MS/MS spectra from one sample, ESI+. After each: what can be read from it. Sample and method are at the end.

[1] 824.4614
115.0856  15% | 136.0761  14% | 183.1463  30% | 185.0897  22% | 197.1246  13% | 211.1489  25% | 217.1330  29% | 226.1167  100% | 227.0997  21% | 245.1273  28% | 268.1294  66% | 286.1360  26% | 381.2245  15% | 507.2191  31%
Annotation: By mass alone: 136.0761 C8H10NO+, 115.0856 C5H11N2O+. tR 300 s.

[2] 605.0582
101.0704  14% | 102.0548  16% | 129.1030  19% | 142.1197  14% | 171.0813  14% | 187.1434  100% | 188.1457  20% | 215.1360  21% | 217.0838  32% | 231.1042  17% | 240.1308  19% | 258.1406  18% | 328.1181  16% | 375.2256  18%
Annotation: By mass alone: 129.1030 C6H13N2O+, 102.0548 C4H8NO2+, 101.0704 C4H9N2O+. tR 190 s.

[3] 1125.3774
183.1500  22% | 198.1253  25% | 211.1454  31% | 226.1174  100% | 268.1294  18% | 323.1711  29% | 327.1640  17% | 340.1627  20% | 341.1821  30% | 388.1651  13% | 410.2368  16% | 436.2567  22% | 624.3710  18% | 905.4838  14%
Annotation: Not annotated. tR 306 s.

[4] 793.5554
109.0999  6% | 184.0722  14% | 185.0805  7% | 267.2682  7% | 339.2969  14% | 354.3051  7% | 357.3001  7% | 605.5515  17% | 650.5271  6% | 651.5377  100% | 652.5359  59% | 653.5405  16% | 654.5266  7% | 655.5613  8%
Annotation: Ion formula probably C45H79NO8P+. The selected precursor is its M+1 isotope peak. Estimated probability 0.73. tR 541 s.

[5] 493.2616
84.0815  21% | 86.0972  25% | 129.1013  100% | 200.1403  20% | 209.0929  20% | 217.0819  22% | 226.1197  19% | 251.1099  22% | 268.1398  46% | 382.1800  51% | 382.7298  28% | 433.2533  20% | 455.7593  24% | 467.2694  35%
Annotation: By mass alone: 86.0972 C5H12N+, 84.0815 C5H10N+. Commonly read as 86.0972 (leucine or isoleucine immonium), 84.0815 (lysine or pipecolate immonium), though other structures fit. tR 165 s.

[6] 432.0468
173.9914  2% | 256.0148  100% C9H8Cl2N5+ loss of C6H8O6 | 257.0170  14% | 258.0113  52% | 259.0182  5% | 262.9704  2% | 300.9788  2% | 301.0014  2% | 306.9590  2% | 365.1004  2%
Annotation: Ion formula probably C15H16Cl2N5O6+. Estimated probability 0.59. tR 93 s.
Candidates, with the chance of each: Nc1nnc(-c2cccc(Cl)c2Cl)c(NC2OC(C(=O)O)C(O)C(O)C2O)n1 as [M+H]+, p=0.07; Nc1nc(N)[n+](C2OC(C(=O)O)C(O)C(O)C2O)nc1-c1cccc(Cl)c1Cl as [M]+, p=0.04; something else, p=0.89

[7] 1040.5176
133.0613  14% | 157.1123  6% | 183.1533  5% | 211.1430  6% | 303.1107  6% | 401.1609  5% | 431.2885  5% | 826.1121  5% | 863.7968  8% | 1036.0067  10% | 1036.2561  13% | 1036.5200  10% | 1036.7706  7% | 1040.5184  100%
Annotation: No confident match or formula. tR 202 s.

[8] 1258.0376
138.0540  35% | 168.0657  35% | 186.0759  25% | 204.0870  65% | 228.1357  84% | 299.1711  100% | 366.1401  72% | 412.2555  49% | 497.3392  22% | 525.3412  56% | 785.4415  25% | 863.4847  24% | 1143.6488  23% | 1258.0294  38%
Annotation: By mass alone: 168.0657 C8H10NO3+. tR 264 s.

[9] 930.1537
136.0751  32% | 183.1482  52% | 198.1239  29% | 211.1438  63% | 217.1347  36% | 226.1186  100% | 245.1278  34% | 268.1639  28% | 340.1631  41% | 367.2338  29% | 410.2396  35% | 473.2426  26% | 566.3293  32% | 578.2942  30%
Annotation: No annotation. tR 282 s.

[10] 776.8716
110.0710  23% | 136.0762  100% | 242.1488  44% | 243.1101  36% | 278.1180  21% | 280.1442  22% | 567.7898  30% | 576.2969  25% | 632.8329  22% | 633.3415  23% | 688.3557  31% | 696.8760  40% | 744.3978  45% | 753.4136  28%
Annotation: By mass alone: 136.0762 C8H10NO+. Commonly read as 136.0762 (tyrosine immonium), though other structures fit. tR 210 s.

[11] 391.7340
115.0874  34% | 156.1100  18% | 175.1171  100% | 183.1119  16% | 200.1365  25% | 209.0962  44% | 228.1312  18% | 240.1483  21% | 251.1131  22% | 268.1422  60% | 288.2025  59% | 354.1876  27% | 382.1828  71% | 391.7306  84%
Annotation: By mass alone: 115.0874 C5H11N2O+. tR 158 s.

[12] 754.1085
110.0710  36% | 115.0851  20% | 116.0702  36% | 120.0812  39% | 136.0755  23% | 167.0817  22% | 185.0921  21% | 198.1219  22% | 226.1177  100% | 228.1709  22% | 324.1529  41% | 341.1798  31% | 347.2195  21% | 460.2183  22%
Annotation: By mass alone: 120.0812 C8H10N+, 116.0702 C5H10NO2+. Commonly read as 120.0812 (phenylalanine immonium), though other structures fit. tR 180 s.

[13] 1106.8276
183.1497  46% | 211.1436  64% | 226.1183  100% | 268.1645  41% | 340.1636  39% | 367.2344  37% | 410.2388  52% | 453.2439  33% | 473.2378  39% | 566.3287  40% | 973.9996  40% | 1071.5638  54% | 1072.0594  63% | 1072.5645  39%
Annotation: Not annotated. tR 280 s.

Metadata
Species: Homo sapiens
MS platform: maXis
Material: breast milk
Method: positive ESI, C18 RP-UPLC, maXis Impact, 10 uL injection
Clinical group: healthy
Extract: methanol-water (4:1)
Tags: breast milk, GNPS, SEED CMI
Accession: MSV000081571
